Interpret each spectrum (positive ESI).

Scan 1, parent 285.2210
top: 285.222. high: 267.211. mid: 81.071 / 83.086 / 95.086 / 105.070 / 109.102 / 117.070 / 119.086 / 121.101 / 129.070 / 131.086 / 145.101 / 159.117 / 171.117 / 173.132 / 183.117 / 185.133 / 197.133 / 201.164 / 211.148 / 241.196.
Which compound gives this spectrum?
Tentatively the lipid FA 20:5 (C20H30O2, [M+H-H2O]+). It comes off at 803 s.
Peak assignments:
81.071 = C6H9+
83.086 = C6H11+
95.086 = C7H11+
105.070 = C8H9+
109.102 = C8H13+
117.070 = C9H9+
119.086 = C9H11+
121.101 = C9H13+
129.070 = C10H9+
131.086 = C10H11+
145.101 = C11H13+
159.117 = C12H15+
171.117 = C13H15+
173.132 = C13H17+
183.117 = C14H15+
185.133 = C14H17+
197.133 = C15H17+
201.164 = C15H21+
211.148 = C16H19+
241.196 = C18H25+
267.211 = C20H27+
285.222 = precursor

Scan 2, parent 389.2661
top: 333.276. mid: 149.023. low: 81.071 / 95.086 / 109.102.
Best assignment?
C22H38NaO4+; most likely C22H38O4 as [M+Na]+. No structure assigned. Another ion of the same compound would help confirm this. It comes off at 802 s.
Peak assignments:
333.276 = C20H38NaO2+

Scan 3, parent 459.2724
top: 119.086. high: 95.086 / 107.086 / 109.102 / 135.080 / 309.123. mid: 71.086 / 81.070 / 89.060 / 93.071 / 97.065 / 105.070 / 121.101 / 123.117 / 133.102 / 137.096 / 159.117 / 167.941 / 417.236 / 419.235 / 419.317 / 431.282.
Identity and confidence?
Tentative composition C25H40NaO6+. This scan alone may not settle the call. It comes off at 801 s.
Peak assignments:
71.086 = C5H11+
81.070 = C6H9+
93.071 = C7H9+
95.086 = C7H11+
97.065 = C6H9O+
105.070 = C8H9+
107.086 = C8H11+
109.102 = C8H13+
119.086 = C9H11+
121.101 = C9H13+
123.117 = C9H15+
133.102 = C10H13+
135.080 = C9H11O+
137.096 = C9H13O+
159.117 = C12H15+

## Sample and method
Organism listed for the study: Streptomyces
Instrument: Q Exactive
Extract: methanol
Data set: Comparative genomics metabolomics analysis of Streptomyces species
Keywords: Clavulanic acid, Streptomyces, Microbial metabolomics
